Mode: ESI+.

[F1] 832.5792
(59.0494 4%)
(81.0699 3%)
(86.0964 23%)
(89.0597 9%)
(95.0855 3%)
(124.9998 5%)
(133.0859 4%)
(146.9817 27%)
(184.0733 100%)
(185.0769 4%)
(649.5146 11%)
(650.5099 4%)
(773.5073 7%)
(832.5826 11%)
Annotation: Best ion formula, uncertain: C46H84NNaO8P+. A better scan would help confirm this. RT 526 s.
Peak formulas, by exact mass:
86.0964 C5H12N+
146.9817 C2H5NaO4P+
773.5073 C43H75NaO8P+ (C3H9N lost)
832.5826 C46H84NNaO8P+ precursor

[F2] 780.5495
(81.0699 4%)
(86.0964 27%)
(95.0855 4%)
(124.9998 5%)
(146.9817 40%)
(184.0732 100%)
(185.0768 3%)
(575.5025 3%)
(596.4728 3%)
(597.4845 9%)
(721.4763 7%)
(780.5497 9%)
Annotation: Likely the lipid PC 36:5 (C44H78NO8P, [M+H]+). RT 509 s.
Peak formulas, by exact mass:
86.0964 C5H12N+
124.9998 C2H6O4P+
184.0732 C5H15NO4P+
597.4845 C32H70O7P+
780.5497 C44H79NO8P+ precursor

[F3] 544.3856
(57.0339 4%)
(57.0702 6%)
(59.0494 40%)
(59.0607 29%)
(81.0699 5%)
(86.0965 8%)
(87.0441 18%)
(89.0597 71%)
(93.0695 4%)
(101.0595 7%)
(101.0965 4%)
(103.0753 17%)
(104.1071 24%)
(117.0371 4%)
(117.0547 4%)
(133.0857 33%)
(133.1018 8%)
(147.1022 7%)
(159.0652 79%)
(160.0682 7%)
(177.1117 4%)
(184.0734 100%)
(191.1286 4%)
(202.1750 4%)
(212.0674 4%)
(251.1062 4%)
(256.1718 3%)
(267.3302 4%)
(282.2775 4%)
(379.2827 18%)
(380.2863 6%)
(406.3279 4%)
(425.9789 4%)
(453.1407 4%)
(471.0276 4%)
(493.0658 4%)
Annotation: By mass alone: 147.1022 C7H15O3+, 133.1018 C10H13+, 133.0857 C6H13O3+, 104.1071 C5H14NO+, 103.0753 C5H11O2+, 101.0595 C5H9O2+, 89.0597 C4H9O2+, 87.0441 C4H7O2+, 86.0965 C5H12N+, 59.0607 C2H7N2+, 59.0494 C3H7O+, 57.0702 C4H9+. Possible markers: 133.0857 (polyethylene glycol unit), 104.1071 (choline), 89.0597 (polyethylene glycol unit). RT 521 s.

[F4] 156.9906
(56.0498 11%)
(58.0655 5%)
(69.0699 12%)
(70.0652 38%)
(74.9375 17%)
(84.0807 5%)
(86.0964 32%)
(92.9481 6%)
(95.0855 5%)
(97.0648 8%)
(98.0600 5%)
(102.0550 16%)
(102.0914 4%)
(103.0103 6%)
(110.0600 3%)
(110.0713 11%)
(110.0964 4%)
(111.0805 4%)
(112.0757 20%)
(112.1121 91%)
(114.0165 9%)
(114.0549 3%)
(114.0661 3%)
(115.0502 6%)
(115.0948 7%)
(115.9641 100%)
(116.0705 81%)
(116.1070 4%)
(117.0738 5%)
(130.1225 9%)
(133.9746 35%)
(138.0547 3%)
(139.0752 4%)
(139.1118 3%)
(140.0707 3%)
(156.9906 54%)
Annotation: Unknown. RT 515 s.

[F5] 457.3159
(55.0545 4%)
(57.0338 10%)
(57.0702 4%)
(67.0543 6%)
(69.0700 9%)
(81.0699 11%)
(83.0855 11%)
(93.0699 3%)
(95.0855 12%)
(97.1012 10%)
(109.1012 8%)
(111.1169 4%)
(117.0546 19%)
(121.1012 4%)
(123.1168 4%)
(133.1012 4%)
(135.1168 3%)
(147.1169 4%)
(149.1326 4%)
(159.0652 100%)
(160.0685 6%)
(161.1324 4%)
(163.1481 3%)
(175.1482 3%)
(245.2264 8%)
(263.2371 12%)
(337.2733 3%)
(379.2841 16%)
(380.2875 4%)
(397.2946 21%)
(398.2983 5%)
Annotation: Best ion formula, uncertain: C25H45O7+. RT 516 s.
Peak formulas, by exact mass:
57.0338 C3H5O+
67.0543 C5H7+
69.0700 C5H9+
81.0699 C6H9+
83.0855 C6H11+
95.0855 C7H11+
97.1012 C7H13+
109.1012 C8H13+
111.1169 C8H15+
117.0546 C5H9O3+
121.1012 C9H13+
123.1168 C9H15+
133.1012 C10H13+
159.0652 C7H11O4+
161.1324 C12H17+
245.2264 C18H29+
263.2371 C18H31O+
379.2841 C23H39O4+ (C2H6O3 lost)
397.2946 C23H41O5+ (C2H4O2 lost)

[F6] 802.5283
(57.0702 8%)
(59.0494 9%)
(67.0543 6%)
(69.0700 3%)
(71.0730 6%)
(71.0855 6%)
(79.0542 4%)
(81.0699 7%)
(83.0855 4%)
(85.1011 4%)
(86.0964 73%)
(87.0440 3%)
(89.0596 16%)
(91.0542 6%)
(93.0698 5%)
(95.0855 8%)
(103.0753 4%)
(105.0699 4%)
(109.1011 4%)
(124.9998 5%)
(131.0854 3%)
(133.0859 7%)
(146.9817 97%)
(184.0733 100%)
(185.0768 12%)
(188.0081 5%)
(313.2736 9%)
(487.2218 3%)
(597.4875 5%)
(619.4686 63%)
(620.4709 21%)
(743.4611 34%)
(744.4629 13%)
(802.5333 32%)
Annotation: By mass alone: 133.0859 C6H13O3+, 95.0855 C7H11+, 91.0542 C7H7+, 89.0596 C4H9O2+, 86.0964 C5H12N+, 81.0699 C6H9+, 71.0855 C5H11+, 67.0543 C5H7+, 59.0494 C3H7O+, 57.0702 C4H9+. Possible markers: 89.0596 (polyethylene glycol unit). RT 516 s.

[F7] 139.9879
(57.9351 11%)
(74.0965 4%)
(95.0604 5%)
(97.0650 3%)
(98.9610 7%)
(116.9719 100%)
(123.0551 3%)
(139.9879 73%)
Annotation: Likely inorganic or metal-containing ion. A better scan would help confirm this. RT 521 s.

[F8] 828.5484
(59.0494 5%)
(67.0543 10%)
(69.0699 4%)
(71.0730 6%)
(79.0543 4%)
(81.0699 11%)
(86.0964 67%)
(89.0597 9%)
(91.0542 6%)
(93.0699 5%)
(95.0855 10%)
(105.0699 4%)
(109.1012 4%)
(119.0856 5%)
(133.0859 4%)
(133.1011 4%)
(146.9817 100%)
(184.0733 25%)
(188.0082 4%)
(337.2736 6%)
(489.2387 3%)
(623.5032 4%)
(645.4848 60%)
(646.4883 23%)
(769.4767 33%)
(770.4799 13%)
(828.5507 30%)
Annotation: C46H80NNaO8P+; most likely C46H80NO8P as [M+Na]+. No structure assigned. RT 517 s.
Peak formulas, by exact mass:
59.0494 C3H7O+
67.0543 C5H7+
69.0699 C5H9+
79.0543 C6H7+
81.0699 C6H9+
86.0964 C5H12N+
91.0542 C7H7+
93.0699 C7H9+
95.0855 C7H11+
105.0699 C8H9+
119.0856 C9H11+
146.9817 C2H5NaO4P+
337.2736 C21H37O3+
769.4767 C43H71NaO8P+ (C3H9N lost)
828.5507 C46H80NNaO8P+ precursor

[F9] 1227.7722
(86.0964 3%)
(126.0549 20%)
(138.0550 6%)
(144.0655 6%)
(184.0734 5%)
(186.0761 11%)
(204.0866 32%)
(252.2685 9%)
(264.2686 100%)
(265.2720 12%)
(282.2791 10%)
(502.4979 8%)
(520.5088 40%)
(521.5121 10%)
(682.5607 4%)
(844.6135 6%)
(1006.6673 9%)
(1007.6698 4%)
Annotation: By mass alone: 144.0655 C6H10NO3+, 138.0550 C7H8NO2+, 126.0549 C6H8NO2+. RT 529 s.

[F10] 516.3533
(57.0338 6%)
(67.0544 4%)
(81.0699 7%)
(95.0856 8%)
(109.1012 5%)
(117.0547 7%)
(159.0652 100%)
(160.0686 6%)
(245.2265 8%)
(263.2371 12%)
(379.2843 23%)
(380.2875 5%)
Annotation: Tentatively 2,3-diacetyloxypropyl 12-acetyloxyoctadec-9-enoate, CCCCCCC(CC=CCCCCCCCC(=O)OCC(COC(C)=O)OC(C)=O)OC(C)=O or a related isomer (C27H46O8, [M+NH4]+). Class: Glycerolipids. RT 518 s.
Chance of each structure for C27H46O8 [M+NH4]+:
0.56 2,3-diacetyloxypropyl 12-acetyloxyoctadec-9-enoate, CCCCCCC(CC=CCCCCCCCC(=O)OCC(COC(C)=O)OC(C)=O)OC(C)=O
0.11 2,3-diacetyloxypropyl (E)-3-acetyloxyoctadec-9-enoate, CCCCCCCCC=CCCCCCC(CC(=O)OCC(COC(C)=O)OC(C)=O)OC(C)=O
0.33 not listed
Peak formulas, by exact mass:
57.0338 C3H5O+
81.0699 C6H9+
95.0856 C7H11+
109.1012 C8H13+
117.0547 C5H9O3+
159.0652 C7H11O4+
245.2265 C18H29+
263.2371 C18H31O+
379.2843 C23H39O4+

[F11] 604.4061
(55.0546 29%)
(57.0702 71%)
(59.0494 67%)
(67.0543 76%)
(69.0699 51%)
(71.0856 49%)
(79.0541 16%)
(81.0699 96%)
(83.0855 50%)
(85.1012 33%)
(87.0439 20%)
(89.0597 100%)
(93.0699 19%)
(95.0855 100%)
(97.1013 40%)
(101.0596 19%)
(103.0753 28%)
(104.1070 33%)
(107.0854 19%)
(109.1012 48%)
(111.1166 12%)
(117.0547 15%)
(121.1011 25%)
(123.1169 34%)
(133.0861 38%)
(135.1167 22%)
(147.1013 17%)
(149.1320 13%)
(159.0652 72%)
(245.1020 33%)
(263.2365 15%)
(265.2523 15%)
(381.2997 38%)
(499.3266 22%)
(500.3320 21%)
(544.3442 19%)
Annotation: Formula candidates: C31H58NO10+ 0.74. If C31H58NO10+: main product ions: 499.3266 C27H47O8+, 381.2997 C23H41O4+, 265.2523 C18H33O+, 263.2365 C18H31O+, 245.1020 C11H17O6+, 159.0652 C7H11O4+, 149.1320 C11H17+, 147.1013 C7H15O3+, 135.1167 C10H15+, 133.0861 C6H13O3+, 123.1169 C9H15+, 121.1011 C9H13+, 117.0547 C5H9O3+, 111.1166 C8H15+, 109.1012 C8H13+, 107.0854 C8H11+, 103.0753 C5H11O2+, 101.0596 C5H9O2+, 97.1013 C7H13+, 95.0855 C7H11+, 93.0699 C7H9+, 89.0597 C4H9O2+, 87.0439 C4H7O2+, 85.1012 C6H13+, 83.0855 C6H11+, 81.0699 C6H9+, 79.0541 C6H7+, 71.0856 C5H11+, 69.0699 C5H9+, 67.0543 C5H7+, 59.0494 C3H7O+, 57.0702 C4H9+, 55.0546 C4H7+. RT 511 s.

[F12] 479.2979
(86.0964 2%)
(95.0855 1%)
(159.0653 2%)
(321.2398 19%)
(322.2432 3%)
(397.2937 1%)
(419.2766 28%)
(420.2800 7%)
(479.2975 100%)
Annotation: Best ion formula, uncertain: C25H44NaO7+. RT 509 s.
Peak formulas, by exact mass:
159.0653 C7H11O4+
321.2398 C18H34NaO3+
419.2766 C23H40NaO5+ (C2H4O2 lost)
479.2975 C25H44NaO7+ precursor

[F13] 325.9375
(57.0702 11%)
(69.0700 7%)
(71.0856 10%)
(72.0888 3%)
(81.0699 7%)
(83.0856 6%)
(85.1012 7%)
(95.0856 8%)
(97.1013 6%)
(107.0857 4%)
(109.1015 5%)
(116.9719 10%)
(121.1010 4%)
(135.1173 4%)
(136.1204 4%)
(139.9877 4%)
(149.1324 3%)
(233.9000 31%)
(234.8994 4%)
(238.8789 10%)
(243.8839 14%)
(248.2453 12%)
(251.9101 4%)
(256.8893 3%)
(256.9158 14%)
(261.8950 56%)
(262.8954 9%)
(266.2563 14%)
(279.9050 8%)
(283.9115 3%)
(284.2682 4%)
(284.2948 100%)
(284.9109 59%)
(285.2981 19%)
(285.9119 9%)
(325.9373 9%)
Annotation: Likely inorganic or metal-containing ion. RT 528 s.

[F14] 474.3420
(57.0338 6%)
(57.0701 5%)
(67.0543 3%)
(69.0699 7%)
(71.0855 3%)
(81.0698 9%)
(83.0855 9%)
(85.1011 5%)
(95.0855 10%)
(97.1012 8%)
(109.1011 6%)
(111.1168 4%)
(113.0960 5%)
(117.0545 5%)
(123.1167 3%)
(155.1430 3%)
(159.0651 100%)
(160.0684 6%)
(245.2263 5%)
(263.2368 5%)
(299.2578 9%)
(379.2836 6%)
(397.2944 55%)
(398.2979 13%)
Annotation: Best ion formula, uncertain: C25H48NO7+. RT 509 s.
Peak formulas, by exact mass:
57.0338 C3H5O+
57.0701 C4H9+
69.0699 C5H9+
81.0698 C6H9+
83.0855 C6H11+
85.1011 C6H13+
95.0855 C7H11+
97.1012 C7H13+
109.1011 C8H13+
111.1168 C8H15+
113.0960 C7H13O+
117.0545 C5H9O3+
159.0651 C7H11O4+
245.2263 C18H29+
263.2368 C18H31O+
299.2578 C18H35O3+
379.2836 C23H39O4+ (C2H9NO3 lost)
397.2944 C23H41O5+ (C2H7NO2 lost)

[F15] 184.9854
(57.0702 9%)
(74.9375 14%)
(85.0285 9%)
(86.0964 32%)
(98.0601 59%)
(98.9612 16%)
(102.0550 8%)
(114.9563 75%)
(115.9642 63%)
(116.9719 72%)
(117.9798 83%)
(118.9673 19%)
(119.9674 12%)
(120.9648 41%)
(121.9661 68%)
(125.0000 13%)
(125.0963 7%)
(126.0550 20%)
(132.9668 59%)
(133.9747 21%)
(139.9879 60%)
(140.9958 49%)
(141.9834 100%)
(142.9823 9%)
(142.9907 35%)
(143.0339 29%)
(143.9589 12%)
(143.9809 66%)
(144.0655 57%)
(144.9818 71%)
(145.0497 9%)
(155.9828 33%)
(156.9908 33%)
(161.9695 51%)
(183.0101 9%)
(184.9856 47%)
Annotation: Likely inorganic or metal-containing ion. RT 524 s.

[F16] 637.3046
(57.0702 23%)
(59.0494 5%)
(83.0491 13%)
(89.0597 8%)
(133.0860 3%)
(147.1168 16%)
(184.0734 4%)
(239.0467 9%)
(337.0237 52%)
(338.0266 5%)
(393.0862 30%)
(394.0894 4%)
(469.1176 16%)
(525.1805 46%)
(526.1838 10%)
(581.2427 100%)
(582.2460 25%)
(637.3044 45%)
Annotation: Best ion formula, uncertain: C33H51O8P2+. RT 513 s.
Chance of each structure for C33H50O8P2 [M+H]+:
0.47 CC(C)(C)c1ccc(OP2(=O)OCC3(CO2)COP(=O)(Oc2ccc(C(C)(C)C)cc2C(C)(C)C)OC3)c(C(C)(C)C)c1
0.53 not listed
Peak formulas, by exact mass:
57.0702 C4H9+
59.0494 C3H7O+
83.0491 C5H7O+
147.1168 C11H15+
239.0467 C11H12O4P+
337.0237 C11H15O8P2+
393.0862 C15H23O8P2+
469.1176 C21H27O8P2+
525.1805 C25H35O8P2+
581.2427 C29H43O8P2+ (C4H8 lost)
637.3044 C33H51O8P2+ precursor

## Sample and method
Organism or sample type: Baboon
Mass spectrometer: Q Exactive
Study design: Untargeted LC-MS/MS profiling of baboon blood samples run in positive mode with a pooled QC.
Preparation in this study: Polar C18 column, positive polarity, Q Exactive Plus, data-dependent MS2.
Material: blood
Method: Polar C18, positive polarity, Q Exactive Plus, ddMS2
Project: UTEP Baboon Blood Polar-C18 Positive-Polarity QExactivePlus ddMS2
